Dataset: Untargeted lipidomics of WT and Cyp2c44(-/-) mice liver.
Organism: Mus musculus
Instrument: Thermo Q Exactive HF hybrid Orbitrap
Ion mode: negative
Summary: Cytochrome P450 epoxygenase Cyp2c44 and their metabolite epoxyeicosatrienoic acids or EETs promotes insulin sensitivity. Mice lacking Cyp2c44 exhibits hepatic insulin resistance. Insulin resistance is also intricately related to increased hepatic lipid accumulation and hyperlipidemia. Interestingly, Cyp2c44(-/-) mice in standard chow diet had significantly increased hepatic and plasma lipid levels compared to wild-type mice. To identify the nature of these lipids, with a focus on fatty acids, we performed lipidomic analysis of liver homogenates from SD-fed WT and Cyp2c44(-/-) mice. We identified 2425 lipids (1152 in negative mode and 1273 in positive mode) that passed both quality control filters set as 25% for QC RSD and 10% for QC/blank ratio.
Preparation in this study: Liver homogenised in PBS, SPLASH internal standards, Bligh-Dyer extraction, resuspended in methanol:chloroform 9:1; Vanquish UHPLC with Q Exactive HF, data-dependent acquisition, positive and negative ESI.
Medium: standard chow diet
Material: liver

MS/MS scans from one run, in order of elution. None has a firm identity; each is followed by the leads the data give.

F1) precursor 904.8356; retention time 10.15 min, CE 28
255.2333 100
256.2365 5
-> Tentative composition C57H110NO6-. A better scan would help confirm this. Estimated probability 0.82.
Peak assignments: 255.2333 C16H31O2-

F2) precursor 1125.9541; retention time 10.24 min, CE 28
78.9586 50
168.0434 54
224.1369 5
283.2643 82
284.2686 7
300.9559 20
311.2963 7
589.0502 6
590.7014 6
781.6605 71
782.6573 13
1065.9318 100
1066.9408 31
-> [M+HCOO]- of C65H129N2O7P; a weak lead is CCCCCCCCCCCCCC=CC(OC(=O)CCCCCCCCCCCCCCCCC)C(COP(=O)([O-])OCC[N+](C)(C)C)NC(=O)CCCCCCCCCCCCCCCCCCCCCCC or something close to it. Estimated probability 0.50.
Possible structures for C65H129N2O7P [M+HCOO]- (probability): CCCCCCCCCCCCCC=CC(OC(=O)CCCCCCCCCCCCCCCCC)C(COP(=O)([O-])OCC[N+](C)(C)C)NC(=O)CCCCCCCCCCCCCCCCCCCCCCC (0.16); CCCCCCCCCCCC=CC(OC(=O)CCCCCCCCCCCCCCCCC)C(COP(=O)([O-])OCC[N+](C)(C)C)NC(=O)CCCCCCCCCCCCCCCCCCCCCCCCC (0.07); not listed (0.77)
Peak assignments: 1065.9318 C64H126N2O7P- (loss of C2H4O2); 311.2963 C20H39O2-; 283.2643 C18H35O2-; 168.0434 C4H11NO4P-; 78.9586 O3P-

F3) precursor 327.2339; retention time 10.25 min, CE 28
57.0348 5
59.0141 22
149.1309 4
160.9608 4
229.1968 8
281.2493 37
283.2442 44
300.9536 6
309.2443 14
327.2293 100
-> Neutral losses: CO2 to 283.2442. By mass alone: 59.0141 C2H3O2-, 57.0348 C3H5O-.

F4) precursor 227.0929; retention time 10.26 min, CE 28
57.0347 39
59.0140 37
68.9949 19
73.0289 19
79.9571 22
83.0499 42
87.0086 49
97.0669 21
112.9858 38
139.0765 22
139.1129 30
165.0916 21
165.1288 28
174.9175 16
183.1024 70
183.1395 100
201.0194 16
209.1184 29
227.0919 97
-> Tentative composition C11H15O5-. Estimated probability 0.51. The spectrum may be mixed.
Peak assignments: 227.0919 C11H15O5- (precursor); 183.1024 C10H15O3- (loss of CO2); 165.0916 C10H13O2- (loss of CH2O3); 139.1129 C9H15O- (loss of C2O4); 139.0765 C8H11O2- (loss of C3H4O3); 97.0669 C6H9O-; 87.0086 C3H3O3-; 83.0499 C5H7O-; 73.0289 C3H5O2-; 59.0140 C2H3O2-; 57.0347 C3H5O-

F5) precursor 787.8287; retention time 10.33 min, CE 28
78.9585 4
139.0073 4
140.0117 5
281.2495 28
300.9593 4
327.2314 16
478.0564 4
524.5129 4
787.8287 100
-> Tentative composition C54H107O2-. A better scan would help confirm this.

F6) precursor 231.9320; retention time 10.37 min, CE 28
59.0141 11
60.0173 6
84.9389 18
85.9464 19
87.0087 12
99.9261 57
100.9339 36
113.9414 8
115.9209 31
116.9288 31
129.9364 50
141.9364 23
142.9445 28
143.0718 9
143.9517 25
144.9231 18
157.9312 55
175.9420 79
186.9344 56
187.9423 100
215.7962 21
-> Likely inorganic or metal-containing ion. Estimated probability 0.80.

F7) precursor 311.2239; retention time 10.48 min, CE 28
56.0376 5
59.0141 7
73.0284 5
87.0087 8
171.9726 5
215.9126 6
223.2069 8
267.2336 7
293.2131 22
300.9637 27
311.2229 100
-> Tentative composition C18H31O4-. Estimated probability 0.53. The spectrum may be mixed.
Peak assignments: 311.2229 C18H31O4- (precursor); 293.2131 C18H29O3- (loss of H2O); 267.2336 C17H31O2- (loss of CO2); 223.2069 C15H27O- (loss of C3H4O3); 87.0087 C3H3O3-; 59.0141 C2H3O2-

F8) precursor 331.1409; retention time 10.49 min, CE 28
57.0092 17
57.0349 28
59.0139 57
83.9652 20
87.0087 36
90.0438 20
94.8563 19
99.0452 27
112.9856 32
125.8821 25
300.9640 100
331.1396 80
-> Tentative composition C15H23O8-. A better scan would help confirm this. The spectrum may be mixed.

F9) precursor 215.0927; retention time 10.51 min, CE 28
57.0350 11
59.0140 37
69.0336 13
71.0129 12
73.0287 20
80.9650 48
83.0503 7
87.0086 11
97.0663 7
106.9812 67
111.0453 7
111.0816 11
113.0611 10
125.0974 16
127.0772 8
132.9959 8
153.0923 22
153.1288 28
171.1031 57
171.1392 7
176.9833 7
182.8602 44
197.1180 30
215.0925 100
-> Composition C10H15O5-; not identified further. The spectrum may be mixed.

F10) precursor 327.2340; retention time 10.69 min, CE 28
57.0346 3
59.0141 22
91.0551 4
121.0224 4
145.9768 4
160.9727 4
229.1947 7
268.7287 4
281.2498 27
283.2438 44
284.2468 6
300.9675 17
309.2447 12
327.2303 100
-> Neutral losses: CO2 to 283.2438. By mass alone: 91.0551 C7H7-, 59.0141 C2H3O2-, 57.0346 C3H5O-.

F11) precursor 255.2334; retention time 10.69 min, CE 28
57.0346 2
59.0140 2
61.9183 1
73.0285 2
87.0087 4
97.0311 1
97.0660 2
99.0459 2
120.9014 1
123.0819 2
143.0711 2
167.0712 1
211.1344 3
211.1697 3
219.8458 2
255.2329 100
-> Composition C16H31O2-; not identified further. Possibly formed in the source.

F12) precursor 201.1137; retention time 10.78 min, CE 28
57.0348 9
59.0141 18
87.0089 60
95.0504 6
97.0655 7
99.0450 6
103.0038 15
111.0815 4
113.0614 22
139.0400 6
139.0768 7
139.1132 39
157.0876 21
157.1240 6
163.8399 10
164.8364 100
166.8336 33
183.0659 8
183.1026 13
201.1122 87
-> Composition C10H17O4-; not identified further. Estimated probability 0.97. The spectrum may be mixed.
Peak assignments: 201.1122 C10H17O4- (precursor); 183.1026 C10H15O3- (loss of H2O); 157.1240 C9H17O2- (loss of CO2); 157.0876 C8H13O3- (loss of C2H4O); 139.1132 C9H15O- (loss of CH2O3); 139.0768 C8H11O2- (loss of C2H6O2); 139.0400 C7H7O3- (loss of C3H10O); 113.0614 C6H9O2- (loss of C4H8O2); 111.0815 C7H11O- (loss of C3H6O3); 103.0038 C3H3O4- (loss of C7H14); 99.0450 C5H7O2-; 97.0655 C6H9O-; 95.0504 C6H7O-; 87.0089 C3H3O3-; 59.0141 C2H3O2-; 57.0348 C3H5O-

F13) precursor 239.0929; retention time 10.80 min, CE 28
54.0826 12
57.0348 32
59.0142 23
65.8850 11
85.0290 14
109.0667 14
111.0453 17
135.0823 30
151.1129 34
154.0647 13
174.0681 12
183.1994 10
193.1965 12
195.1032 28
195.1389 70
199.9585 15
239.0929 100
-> Likely formula C12H16O5 ([M-H]-, ion C12H15O5-). Estimated probability 0.85. The spectrum may be mixed.
Possible structures for C12H16O5 [M-H]- (probability): 3,4-dimethyl-5-carboxyethyl-2-furanpropanoic acid, Cc1c(CCC(=O)O)oc(CCC(=O)O)c1C (0.18); CMPF, CCCc1oc(CCC(=O)O)c(C(=O)O)c1C (0.13); 2-carboxyethyl-5-furanpentanoic acid, O=C(O)CCCCc1ccc(CCC(=O)O)o1 (0.05); not listed (0.64)
Peak assignments: 239.0929 C12H15O5- (precursor); 195.1032 C11H15O3- (loss of CO2); 174.0681 C11H10O2-•; 154.0647 C8H10O3-•; 151.1129 C10H15O- (loss of C2O4); 135.0823 C9H11O-; 111.0453 C6H7O2-; 109.0667 C7H9O-; 85.0290 C4H5O2-; 59.0142 C2H3O2-; 57.0348 C3H5O-

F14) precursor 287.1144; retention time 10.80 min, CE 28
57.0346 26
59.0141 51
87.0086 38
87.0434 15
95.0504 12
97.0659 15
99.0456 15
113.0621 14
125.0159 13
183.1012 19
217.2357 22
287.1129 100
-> Tentative composition C13H19O7-. Estimated probability 0.57. The spectrum may be mixed.
Peak assignments: 287.1129 C13H19O7- (precursor); 99.0456 C5H7O2-; 97.0659 C6H9O-; 95.0504 C6H7O-; 87.0086 C3H3O3-; 59.0141 C2H3O2-; 57.0346 C3H5O-

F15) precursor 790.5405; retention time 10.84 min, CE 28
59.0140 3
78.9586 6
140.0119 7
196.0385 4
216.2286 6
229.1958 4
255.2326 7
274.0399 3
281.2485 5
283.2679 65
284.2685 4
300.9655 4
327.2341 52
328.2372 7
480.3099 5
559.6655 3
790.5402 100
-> Composition C45H77NO8P-; not identified further.

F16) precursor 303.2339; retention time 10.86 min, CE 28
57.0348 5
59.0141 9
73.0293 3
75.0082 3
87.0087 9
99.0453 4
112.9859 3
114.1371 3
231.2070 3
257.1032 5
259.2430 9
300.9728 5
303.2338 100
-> Composition C20H31O2-; not identified further. A better scan would help confirm this.

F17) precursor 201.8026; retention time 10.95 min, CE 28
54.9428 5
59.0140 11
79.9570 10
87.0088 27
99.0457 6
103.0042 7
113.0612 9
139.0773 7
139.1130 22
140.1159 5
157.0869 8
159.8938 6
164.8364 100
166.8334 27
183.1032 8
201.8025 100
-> Unassigned. The spectrum may be mixed.

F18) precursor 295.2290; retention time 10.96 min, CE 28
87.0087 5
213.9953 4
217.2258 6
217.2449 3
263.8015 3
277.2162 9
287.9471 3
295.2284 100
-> Composition C18H31O3-; not identified further. A better scan would help confirm this.

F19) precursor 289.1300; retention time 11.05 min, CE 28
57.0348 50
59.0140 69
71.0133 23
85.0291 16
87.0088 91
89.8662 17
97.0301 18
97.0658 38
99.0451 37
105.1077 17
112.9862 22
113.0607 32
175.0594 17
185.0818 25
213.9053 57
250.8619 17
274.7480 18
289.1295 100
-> Tentative composition C13H21O7-. Estimated probability 0.73.
Peak assignments: 289.1295 C13H21O7- (precursor); 185.0818 C9H13O4-; 113.0607 C6H9O2-; 99.0451 C5H7O2-; 97.0658 C6H9O-; 97.0301 C5H5O2-; 87.0088 C3H3O3-; 85.0291 C4H5O2-; 71.0133 C3H3O2-; 59.0140 C2H3O2-; 57.0348 C3H5O-
